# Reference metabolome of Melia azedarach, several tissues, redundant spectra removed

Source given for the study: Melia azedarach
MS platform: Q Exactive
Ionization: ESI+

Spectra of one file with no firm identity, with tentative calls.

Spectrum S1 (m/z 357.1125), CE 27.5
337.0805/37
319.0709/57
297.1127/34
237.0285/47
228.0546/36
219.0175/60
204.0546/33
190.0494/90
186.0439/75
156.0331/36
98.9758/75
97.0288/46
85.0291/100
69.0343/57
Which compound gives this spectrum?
Fragments with one fitting formula: 97.0288 C5H5O2+, 85.0291 C4H5O2+.

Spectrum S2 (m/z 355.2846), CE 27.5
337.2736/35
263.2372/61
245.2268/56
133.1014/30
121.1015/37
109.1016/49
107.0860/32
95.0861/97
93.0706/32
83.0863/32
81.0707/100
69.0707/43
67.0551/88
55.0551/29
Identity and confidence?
Likely formula C21H38O4 ([M+H]+, ion C21H39O4+).
Fragment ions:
  55.0551 = C4H7+
  67.0551 = C5H7+
  69.0707 = C5H9+
  81.0707 = C6H9+
  83.0863 = C6H11+
  93.0706 = C7H9+
  95.0861 = C7H11+
  107.0860 = C8H11+
  109.1016 = C8H13+
  121.1015 = C9H13+
  133.1014 = C10H13+
  245.2268 = C18H29+ (loss of C3H10O4)
  263.2372 = C18H31O+ (loss of C3H8O3)
  337.2736 = C21H37O3+ (loss of H2O)

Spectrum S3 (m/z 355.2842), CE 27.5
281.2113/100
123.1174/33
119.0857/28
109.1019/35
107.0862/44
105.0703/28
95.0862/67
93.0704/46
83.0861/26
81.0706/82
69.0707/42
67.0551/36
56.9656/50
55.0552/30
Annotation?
Candidate ion formulas, none certain: C21H39O4+ (71% of fragment height). Top candidate: [M+H]+ of C21H38O4. If C21H39O4+: fragments: 281.2113 C17H29O3+, 123.1174 C9H15+, 119.0857 C9H11+, 109.1019 C8H13+, 107.0862 C8H11+, 105.0703 C8H9+, 95.0862 C7H11+, 93.0704 C7H9+, 83.0861 C6H11+, 81.0706 C6H9+, 69.0707 C5H9+, 67.0551 C5H7+, 55.0552 C4H7+.

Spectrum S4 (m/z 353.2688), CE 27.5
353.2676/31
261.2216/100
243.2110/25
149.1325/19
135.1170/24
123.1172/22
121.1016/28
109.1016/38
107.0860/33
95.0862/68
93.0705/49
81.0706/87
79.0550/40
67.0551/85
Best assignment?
Tentatively the lipid MG 18:3 (C21H36O4, [M+H]+).
Fragment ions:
  67.0551 = C5H7+
  79.0550 = C6H7+
  81.0706 = C6H9+
  93.0705 = C7H9+
  95.0862 = C7H11+
  107.0860 = C8H11+
  109.1016 = C8H13+
  121.1016 = C9H13+
  123.1172 = C9H15+
  135.1170 = C10H15+
  149.1325 = C11H17+
  243.2110 = C18H27+ (loss of C3H10O4)
  261.2216 = C18H29O+ (loss of C3H8O3)
  353.2676 = precursor

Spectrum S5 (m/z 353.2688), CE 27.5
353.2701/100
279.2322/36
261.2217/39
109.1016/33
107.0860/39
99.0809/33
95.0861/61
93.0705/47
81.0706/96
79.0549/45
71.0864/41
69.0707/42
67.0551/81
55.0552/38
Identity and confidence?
Tentatively the lipid MG 18:3 (C21H36O4, [M+H]+).
Fragment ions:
  55.0552 = C4H7+
  67.0551 = C5H7+
  69.0707 = C5H9+
  71.0864 = C5H11+
  79.0549 = C6H7+
  81.0706 = C6H9+
  93.0705 = C7H9+
  95.0861 = C7H11+
  99.0809 = C6H11O+
  107.0860 = C8H11+
  109.1016 = C8H13+
  261.2217 = C18H29O+ (loss of C3H8O3)
  279.2322 = C18H31O2+ (loss of C3H6O2)
  353.2701 = precursor

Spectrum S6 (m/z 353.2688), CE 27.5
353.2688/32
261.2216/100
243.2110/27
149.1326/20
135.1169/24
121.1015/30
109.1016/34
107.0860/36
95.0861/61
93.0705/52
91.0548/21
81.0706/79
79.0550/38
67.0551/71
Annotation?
Tentatively the lipid MG 18:3 (C21H36O4, [M+H]+).
Fragment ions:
  67.0551 = C5H7+
  79.0550 = C6H7+
  81.0706 = C6H9+
  91.0548 = C7H7+
  93.0705 = C7H9+
  95.0861 = C7H11+
  107.0860 = C8H11+
  109.1016 = C8H13+
  121.1015 = C9H13+
  135.1169 = C10H15+
  149.1326 = C11H17+
  243.2110 = C18H27+ (loss of C3H10O4)
  261.2216 = C18H29O+ (loss of C3H8O3)
  353.2688 = precursor

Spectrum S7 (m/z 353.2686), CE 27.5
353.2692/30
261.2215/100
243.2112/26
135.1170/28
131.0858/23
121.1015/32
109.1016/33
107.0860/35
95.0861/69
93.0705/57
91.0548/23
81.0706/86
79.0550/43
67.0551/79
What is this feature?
Tentatively the lipid MG 18:3 (C21H36O4, [M+H]+).
Fragment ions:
  67.0551 = C5H7+
  79.0550 = C6H7+
  81.0706 = C6H9+
  91.0548 = C7H7+
  93.0705 = C7H9+
  95.0861 = C7H11+
  107.0860 = C8H11+
  109.1016 = C8H13+
  121.1015 = C9H13+
  131.0858 = C10H11+
  135.1170 = C10H15+
  243.2112 = C18H27+ (loss of C3H10O4)
  261.2215 = C18H29O+ (loss of C3H8O3)
  353.2692 = precursor

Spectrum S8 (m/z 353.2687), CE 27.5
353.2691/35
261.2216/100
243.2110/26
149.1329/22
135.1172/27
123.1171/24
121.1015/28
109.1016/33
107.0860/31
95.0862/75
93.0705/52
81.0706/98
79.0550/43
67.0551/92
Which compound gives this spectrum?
Tentatively the lipid MG 18:3 (C21H36O4, [M+H]+).
Fragment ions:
  67.0551 = C5H7+
  79.0550 = C6H7+
  81.0706 = C6H9+
  93.0705 = C7H9+
  95.0862 = C7H11+
  107.0860 = C8H11+
  109.1016 = C8H13+
  121.1015 = C9H13+
  123.1171 = C9H15+
  135.1172 = C10H15+
  149.1329 = C11H17+
  243.2110 = C18H27+ (loss of C3H10O4)
  261.2216 = C18H29O+ (loss of C3H8O3)
  353.2691 = precursor

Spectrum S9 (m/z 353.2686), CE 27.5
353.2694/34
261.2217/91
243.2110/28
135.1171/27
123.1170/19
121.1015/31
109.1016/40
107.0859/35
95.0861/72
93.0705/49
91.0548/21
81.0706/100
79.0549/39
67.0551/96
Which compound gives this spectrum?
Tentatively the lipid MG 18:3 (C21H36O4, [M+H]+).
Fragment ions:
  67.0551 = C5H7+
  79.0549 = C6H7+
  81.0706 = C6H9+
  91.0548 = C7H7+
  93.0705 = C7H9+
  95.0861 = C7H11+
  107.0859 = C8H11+
  109.1016 = C8H13+
  121.1015 = C9H13+
  123.1170 = C9H15+
  135.1171 = C10H15+
  243.2110 = C18H27+ (loss of C3H10O4)
  261.2217 = C18H29O+ (loss of C3H8O3)
  353.2694 = precursor

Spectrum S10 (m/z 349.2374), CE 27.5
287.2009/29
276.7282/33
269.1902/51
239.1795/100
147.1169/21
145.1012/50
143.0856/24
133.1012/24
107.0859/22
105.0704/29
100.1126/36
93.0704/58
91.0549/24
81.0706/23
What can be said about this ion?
Likely formula C21H32O4 ([M+H]+, ion C21H33O4+).
Fragment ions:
  81.0706 = C6H9+
  91.0549 = C7H7+
  93.0704 = C7H9+
  105.0704 = C8H9+
  107.0859 = C8H11+
  133.1012 = C10H13+
  143.0856 = C11H11+
  145.1012 = C11H13+
  147.1169 = C11H15+
  239.1795 = C18H23+ (loss of C3H10O4)
  269.1902 = C19H25O+ (loss of C2H8O3)
  287.2009 = C19H27O2+ (loss of C2H6O2)

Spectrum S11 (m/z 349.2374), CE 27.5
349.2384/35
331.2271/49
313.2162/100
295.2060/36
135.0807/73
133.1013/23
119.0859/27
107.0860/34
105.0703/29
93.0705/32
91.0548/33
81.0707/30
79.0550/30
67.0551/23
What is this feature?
[M+H]+ of C21H32O4; a weak lead is Alfadolone, CC12CC(=O)C3C(CCC4CC(O)CCC43C)C1CCC2C(=O)CO or something close to it.
Fragment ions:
  67.0551 = C5H7+
  79.0550 = C6H7+
  81.0707 = C6H9+
  91.0548 = C7H7+
  93.0705 = C7H9+
  105.0703 = C8H9+
  107.0860 = C8H11+
  119.0859 = C9H11+
  133.1013 = C10H13+
  135.0807 = C9H11O+
  295.2060 = C21H27O+ (loss of 3 H2O)
  313.2162 = C21H29O2+ (loss of 2 H2O)
  331.2271 = C21H31O3+ (loss of H2O)
  349.2384 = precursor
Chance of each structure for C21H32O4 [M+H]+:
  Alfadolone, CC12CC(=O)C3C(CCC4CC(O)CCC43C)C1CCC2C(=O)CO: 45%
  CC(=O)C1(O)CCC2C3CCC4CC(O)CCC4(C)C3C(=O)CC21C: 20%
  CC(=O)C1CCC2C3CCC4CC(O)C(O)CC4(C)C3C(=O)CC12C: 7%
  something else: 28%

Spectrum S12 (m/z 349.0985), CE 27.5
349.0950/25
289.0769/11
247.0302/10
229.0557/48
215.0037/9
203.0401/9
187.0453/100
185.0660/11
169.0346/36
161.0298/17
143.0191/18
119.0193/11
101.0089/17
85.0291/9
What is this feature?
Precursor loses C2H4O2 to 289.0769, C6H10O5 to 187.0453, C6H12O6 to 169.0346. Fragments with one fitting formula: 85.0291 C4H5O2+.

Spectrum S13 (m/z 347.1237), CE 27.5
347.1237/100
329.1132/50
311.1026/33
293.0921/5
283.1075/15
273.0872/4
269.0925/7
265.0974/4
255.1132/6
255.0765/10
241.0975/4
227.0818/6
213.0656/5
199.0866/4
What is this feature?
Likely formula C17H18N2O6 ([M+H]+, ion C17H19N2O6+).
Fragment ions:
  199.0866 = C12H11N2O+ (loss of C5H8O5)
  213.0656 = C12H9N2O2+ (loss of C5H10O4)
  227.0818 = C13H11N2O2+ (loss of C4H8O4)
  241.0975 = C14H13N2O2+ (loss of C3H6O4)
  255.0765 = C14H11N2O3+ (loss of C3H8O3)
  255.1132 = C15H15N2O2+ (loss of C2H4O4)
  265.0974 = C16H13N2O2+ (loss of CH6O4)
  269.0925 = C15H13N2O3+ (loss of C2H6O3)
  273.0872 = C14H13N2O4+ (loss of C3H6O2)
  293.0921 = C17H13N2O3+ (loss of 3 H2O)
  311.1026 = C17H15N2O4+ (loss of 2 H2O)
  329.1132 = C17H17N2O5+ (loss of H2O)
  347.1237 = precursor
Chance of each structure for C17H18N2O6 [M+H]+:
  O=Cc1cc(CCC(=O)O)c(Cc2[nH]c(C=O)cc2CCC(=O)O)[nH]1: 20%
  something else: 80%

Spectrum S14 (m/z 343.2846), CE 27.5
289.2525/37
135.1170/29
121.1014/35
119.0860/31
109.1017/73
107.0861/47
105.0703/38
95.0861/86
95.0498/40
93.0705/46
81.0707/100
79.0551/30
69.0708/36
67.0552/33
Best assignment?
Likely formula C20H38O4 ([M+H]+, ion C20H39O4+).
Fragment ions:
  67.0552 = C5H7+
  69.0708 = C5H9+
  79.0551 = C6H7+
  81.0707 = C6H9+
  93.0705 = C7H9+
  95.0498 = C6H7O+
  95.0861 = C7H11+
  105.0703 = C8H9+
  107.0861 = C8H11+
  109.1017 = C8H13+
  119.0860 = C9H11+
  121.1014 = C9H13+
  135.1170 = C10H15+
  289.2525 = C20H33O+ (loss of 3 H2O)

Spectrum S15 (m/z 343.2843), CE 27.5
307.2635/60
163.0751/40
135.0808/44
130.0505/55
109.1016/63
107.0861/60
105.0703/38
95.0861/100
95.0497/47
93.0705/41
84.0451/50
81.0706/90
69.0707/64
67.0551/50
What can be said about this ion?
Likely formula C20H38O4 ([M+H]+, ion C20H39O4+).
Fragment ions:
  67.0551 = C5H7+
  69.0707 = C5H9+
  81.0706 = C6H9+
  93.0705 = C7H9+
  95.0497 = C6H7O+
  95.0861 = C7H11+
  105.0703 = C8H9+
  107.0861 = C8H11+
  109.1016 = C8H13+
  135.0808 = C9H11O+
  307.2635 = C20H35O2+ (loss of 2 H2O)

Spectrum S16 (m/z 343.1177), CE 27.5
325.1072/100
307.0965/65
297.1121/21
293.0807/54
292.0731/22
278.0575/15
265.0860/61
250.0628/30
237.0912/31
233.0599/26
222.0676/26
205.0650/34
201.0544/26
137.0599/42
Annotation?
[M+H]+ of C19H18O6; a weak lead is Decarboxylated 8,5'-diferulic acid, COc1cc(C=Cc2cc(C=CC(=O)O)cc(OC)c2O)ccc1O or something close to it.
Fragment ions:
  137.0599 = C8H9O2+
  201.0544 = C12H9O3+ (loss of C7H10O3)
  205.0650 = C15H9O+ (loss of C4H10O5)
  222.0676 = C15H10O2+•
  233.0599 = C16H9O2+ (loss of C3H10O4)
  237.0912 = C16H13O2+ (loss of C3H6O4)
  250.0628 = C16H10O3+•
  265.0860 = C17H13O3+ (loss of C2H6O3)
  278.0575 = C17H10O4+•
  292.0731 = C18H12O4+•
  293.0807 = C18H13O4+ (loss of CH6O2)
  297.1121 = C18H17O4+ (loss of CH2O2)
  307.0965 = C19H15O4+ (loss of 2 H2O)
  325.1072 = C19H17O5+ (loss of H2O)
Chance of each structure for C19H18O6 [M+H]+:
  Decarboxylated 8,5'-diferulic acid, COc1cc(C=Cc2cc(C=CC(=O)O)cc(OC)c2O)ccc1O: 9%
  COc1cc(C=Cc2cc(O)c(OC)cc2C=CC(=O)O)ccc1O: 9%
  something else: 82%

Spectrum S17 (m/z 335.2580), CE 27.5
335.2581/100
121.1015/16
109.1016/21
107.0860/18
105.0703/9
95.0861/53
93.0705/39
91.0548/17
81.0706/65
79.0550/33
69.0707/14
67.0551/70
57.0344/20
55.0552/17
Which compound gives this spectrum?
Tentatively the lipid MG 18:3 (C21H36O4, [M+H-H2O]+).
Fragment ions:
  55.0552 = C4H7+
  57.0344 = C3H5O+
  67.0551 = C5H7+
  69.0707 = C5H9+
  79.0550 = C6H7+
  81.0706 = C6H9+
  91.0548 = C7H7+
  93.0705 = C7H9+
  95.0861 = C7H11+
  105.0703 = C8H9+
  107.0860 = C8H11+
  109.1016 = C8H13+
  121.1015 = C9H13+
  335.2581 = precursor

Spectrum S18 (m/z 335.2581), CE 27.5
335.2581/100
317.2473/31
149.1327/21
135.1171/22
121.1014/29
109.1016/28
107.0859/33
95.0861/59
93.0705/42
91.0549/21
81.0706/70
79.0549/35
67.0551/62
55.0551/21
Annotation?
Tentatively the lipid MG 18:3 (C21H36O4, [M+H-H2O]+).
Fragment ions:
  55.0551 = C4H7+
  67.0551 = C5H7+
  79.0549 = C6H7+
  81.0706 = C6H9+
  91.0549 = C7H7+
  93.0705 = C7H9+
  95.0861 = C7H11+
  107.0859 = C8H11+
  109.1016 = C8H13+
  121.1014 = C9H13+
  135.1171 = C10H15+
  149.1327 = C11H17+ (loss of C10H18O3)
  317.2473 = C21H33O2+ (loss of H2O)
  335.2581 = precursor

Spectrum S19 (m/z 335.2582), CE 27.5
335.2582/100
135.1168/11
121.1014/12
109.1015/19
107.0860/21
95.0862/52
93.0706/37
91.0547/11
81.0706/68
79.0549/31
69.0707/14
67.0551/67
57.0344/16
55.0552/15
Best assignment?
Tentatively the lipid MG 18:3 (C21H36O4, [M+H-H2O]+).
Fragment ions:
  55.0552 = C4H7+
  57.0344 = C3H5O+
  67.0551 = C5H7+
  69.0707 = C5H9+
  79.0549 = C6H7+
  81.0706 = C6H9+
  91.0547 = C7H7+
  93.0706 = C7H9+
  95.0862 = C7H11+
  107.0860 = C8H11+
  109.1015 = C8H13+
  121.1014 = C9H13+
  135.1168 = C10H15+
  335.2582 = precursor

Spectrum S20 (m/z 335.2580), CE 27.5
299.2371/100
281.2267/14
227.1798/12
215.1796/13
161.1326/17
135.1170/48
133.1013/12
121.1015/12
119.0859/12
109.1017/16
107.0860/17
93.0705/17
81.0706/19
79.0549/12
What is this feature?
[M+H]+ of C21H34O3; a weak lead is 11-Keto-pregnanediol, CC(O)C1CCC2C3CCC4CC(O)CCC4(C)C3C(=O)CC12C or something close to it. Likely class: Steroids and steroid derivatives.
Fragment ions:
  79.0549 = C6H7+
  81.0706 = C6H9+
  93.0705 = C7H9+
  107.0860 = C8H11+
  109.1017 = C8H13+
  119.0859 = C9H11+
  121.1015 = C9H13+
  133.1013 = C10H13+
  135.1170 = C10H15+
  161.1326 = C12H17+ (loss of C9H18O3)
  215.1796 = C16H23+ (loss of C5H12O3)
  281.2267 = C21H29+ (loss of 3 H2O)
  299.2371 = C21H31O+ (loss of 2 H2O)
Chance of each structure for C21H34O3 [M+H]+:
  11-Keto-pregnanediol, CC(O)C1CCC2C3CCC4CC(O)CCC4(C)C3C(=O)CC12C: 10%
  something else: 90%

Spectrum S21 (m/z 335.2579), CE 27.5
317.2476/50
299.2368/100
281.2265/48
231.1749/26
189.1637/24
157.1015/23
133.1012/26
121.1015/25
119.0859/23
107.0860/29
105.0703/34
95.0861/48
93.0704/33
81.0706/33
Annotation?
[M+H]+ of C21H34O3; a weak lead is 11-Keto-pregnanediol, CC(O)C1CCC2C3CCC4CC(O)CCC4(C)C3C(=O)CC12C or something close to it.
Fragment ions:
  81.0706 = C6H9+
  93.0704 = C7H9+
  95.0861 = C7H11+
  105.0703 = C8H9+
  107.0860 = C8H11+
  119.0859 = C9H11+
  121.1015 = C9H13+
  133.1012 = C10H13+
  157.1015 = C12H13+ (loss of C9H22O3)
  189.1637 = C14H21+ (loss of C7H14O3)
  231.1749 = C16H23O+ (loss of C5H12O2)
  281.2265 = C21H29+ (loss of 3 H2O)
  299.2368 = C21H31O+ (loss of 2 H2O)
  317.2476 = C21H33O2+ (loss of H2O)
Chance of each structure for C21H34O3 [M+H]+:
  11-Keto-pregnanediol, CC(O)C1CCC2C3CCC4CC(O)CCC4(C)C3C(=O)CC12C: 11%
  something else: 89%

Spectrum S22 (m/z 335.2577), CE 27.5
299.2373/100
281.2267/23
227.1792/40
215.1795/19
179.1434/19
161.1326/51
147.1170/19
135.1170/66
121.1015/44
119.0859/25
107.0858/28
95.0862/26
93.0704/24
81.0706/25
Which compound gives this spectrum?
[M+H]+ of C21H34O3; a weak lead is 11-Keto-pregnanediol, CC(O)C1CCC2C3CCC4CC(O)CCC4(C)C3C(=O)CC12C or something close to it. Likely class: Steroids and steroid derivatives.
Fragment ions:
  81.0706 = C6H9+
  93.0704 = C7H9+
  95.0862 = C7H11+
  107.0858 = C8H11+
  119.0859 = C9H11+
  121.1015 = C9H13+
  135.1170 = C10H15+
  147.1170 = C11H15+ (loss of C10H20O3)
  161.1326 = C12H17+ (loss of C9H18O3)
  179.1434 = C12H19O+ (loss of C9H16O2)
  215.1795 = C16H23+ (loss of C5H12O3)
  281.2267 = C21H29+ (loss of 3 H2O)
  299.2373 = C21H31O+ (loss of 2 H2O)
Chance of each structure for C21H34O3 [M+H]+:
  11-Keto-pregnanediol, CC(O)C1CCC2C3CCC4CC(O)CCC4(C)C3C(=O)CC12C: 10%
  something else: 90%

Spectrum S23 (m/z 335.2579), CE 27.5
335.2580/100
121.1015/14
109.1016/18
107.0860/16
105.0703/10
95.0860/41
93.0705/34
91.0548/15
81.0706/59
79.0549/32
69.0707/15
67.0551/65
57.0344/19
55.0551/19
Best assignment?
Tentatively the lipid MG 18:3 (C21H36O4, [M+H-H2O]+).
Fragment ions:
  55.0551 = C4H7+
  57.0344 = C3H5O+
  67.0551 = C5H7+
  69.0707 = C5H9+
  79.0549 = C6H7+
  81.0706 = C6H9+
  91.0548 = C7H7+
  93.0705 = C7H9+
  95.0860 = C7H11+
  105.0703 = C8H9+
  107.0860 = C8H11+
  109.1016 = C8H13+
  121.1015 = C9H13+
  335.2580 = precursor

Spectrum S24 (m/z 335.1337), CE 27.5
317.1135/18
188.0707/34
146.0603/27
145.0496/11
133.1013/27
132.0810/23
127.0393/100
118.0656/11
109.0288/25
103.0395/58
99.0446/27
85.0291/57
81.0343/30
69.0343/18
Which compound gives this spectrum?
Likely formula C14H22O9 ([M+H]+, ion C14H23O9+).
Fragment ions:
  69.0343 = C4H5O+
  81.0343 = C5H5O+
  85.0291 = C4H5O2+
  99.0446 = C5H7O2+
  103.0395 = C4H7O3+
  109.0288 = C6H5O2+
  127.0393 = C6H7O3+
  133.1013 = C10H13+
  145.0496 = C6H9O4+ (loss of C8H14O5)

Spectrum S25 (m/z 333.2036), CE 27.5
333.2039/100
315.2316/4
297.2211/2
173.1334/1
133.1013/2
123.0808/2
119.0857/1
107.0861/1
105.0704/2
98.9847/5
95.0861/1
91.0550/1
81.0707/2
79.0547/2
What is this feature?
Ion formula probably C18H30NaO4+. The call may need more than this one scan.
Fragment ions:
  79.0547 = C6H7+
  81.0707 = C6H9+
  91.0550 = C7H7+
  95.0861 = C7H11+
  105.0704 = C8H9+
  107.0861 = C8H11+
  119.0857 = C9H11+
  123.0808 = C8H11O+
  133.1013 = C10H13+
  173.1334 = C13H17+ (loss of C5H13NaO4)
  333.2039 = precursor

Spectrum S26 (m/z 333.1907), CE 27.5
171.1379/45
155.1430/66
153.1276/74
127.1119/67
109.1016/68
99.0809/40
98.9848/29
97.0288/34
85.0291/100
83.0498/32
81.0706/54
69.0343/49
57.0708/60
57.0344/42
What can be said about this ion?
Likely formula C16H28O7 ([M+H]+, ion C16H29O7+).
Fragment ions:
  57.0344 = C3H5O+
  57.0708 = C4H9+
  69.0343 = C4H5O+
  81.0706 = C6H9+
  83.0498 = C5H7O+
  85.0291 = C4H5O2+
  97.0288 = C5H5O2+
  99.0809 = C6H11O+
  109.1016 = C8H13+
  127.1119 = C8H15O+
  153.1276 = C10H17O+ (loss of C6H12O6)
  155.1430 = C10H19O+ (loss of C6H10O6)
  171.1379 = C10H19O2+ (loss of C6H10O5)

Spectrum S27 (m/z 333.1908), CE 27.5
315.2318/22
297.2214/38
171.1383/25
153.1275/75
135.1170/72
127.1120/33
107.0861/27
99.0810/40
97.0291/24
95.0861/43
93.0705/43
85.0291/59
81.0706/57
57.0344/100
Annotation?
Precursor loses C6H10O5 to 171.1383, C6H12O6 to 153.1275. Fragments with one fitting formula: 171.1383 C10H19O2+, 153.1275 C10H17O+, 135.1170 C10H15+, 127.1120 C8H15O+, 107.0861 C8H11+, 99.0810 C6H11O+, 97.0291 C5H5O2+, 95.0861 C7H11+, 93.0705 C7H9+, 85.0291 C4H5O2+, 81.0706 C6H9+.

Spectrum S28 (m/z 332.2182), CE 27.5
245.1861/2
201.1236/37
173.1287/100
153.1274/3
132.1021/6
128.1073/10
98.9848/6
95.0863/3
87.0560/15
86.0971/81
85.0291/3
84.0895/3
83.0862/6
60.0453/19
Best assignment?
[M+H]+ of C15H29N3O5; a weak lead is Ser-Ile-Leu, CCC(C)C(NC(=O)C(N)CO)C(=O)NC(CC(C)C)C(=O)O or something close to it. Likely class: Carboxylic acids and derivatives.
Fragment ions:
  60.0453 = C2H6NO+
  83.0862 = C6H11+
  86.0971 = C5H12N+
  87.0560 = C3H7N2O+
  128.1073 = C7H14NO+
  132.1021 = C6H14NO2+
  173.1287 = C8H17N2O2+ (loss of C7H13NO3)
  201.1236 = C9H17N2O3+ (loss of C6H13NO2)
Chance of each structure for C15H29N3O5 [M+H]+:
  Ser-Ile-Ile, CCC(C)C(NC(=O)C(NC(=O)C(N)CO)C(C)CC)C(=O)O: 16%
  Ser-Ile-Leu, CCC(C)C(NC(=O)C(N)CO)C(=O)NC(CC(C)C)C(=O)O: 10%
  Ser-Leu-Leu, CC(C)CC(NC(=O)C(CC(C)C)NC(=O)C(N)CO)C(=O)O: 4%
  Ser-Leu-Ile, CCC(C)C(NC(=O)C(CC(C)C)NC(=O)C(N)CO)C(=O)O: 4%
  something else: 66%

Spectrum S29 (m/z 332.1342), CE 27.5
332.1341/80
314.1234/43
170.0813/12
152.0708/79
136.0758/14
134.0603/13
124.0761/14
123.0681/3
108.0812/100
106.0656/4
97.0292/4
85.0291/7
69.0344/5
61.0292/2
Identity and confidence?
[M+H]+ of C14H21NO8; a weak lead is Pyridoxine + O-Hex, Cc1ncc(COC2OC(CO)C(O)C(O)C2O)c(CO)c1O or something close to it. Likely class: Pyridines and derivatives.
Fragment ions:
  69.0344 = C4H5O+
  85.0291 = C4H5O2+
  97.0292 = C5H5O2+
  106.0656 = C7H8N+
  108.0812 = C7H10N+
  124.0761 = C7H10NO+
  134.0603 = C8H8NO+ (loss of C6H14O7)
  136.0758 = C8H10NO+ (loss of C6H12O7)
  152.0708 = C8H10NO2+ (loss of C6H12O6)
  170.0813 = C8H12NO3+ (loss of C6H10O5)
  314.1234 = C14H20NO7+ (loss of H2O)
  332.1341 = precursor
Chance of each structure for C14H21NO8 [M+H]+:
  Pyridoxine + O-Hex, Cc1ncc(COC2OC(CO)C(O)C(O)C2O)c(CO)c1O: 24%
  Cc1ncc(COCC2OC(O)C(O)C(O)C2O)c(CO)c1O: 6%
  Cc1ncc(COC2(CO)OC(CO)C(O)C2O)c(CO)c1O: 4%
  something else: 66%
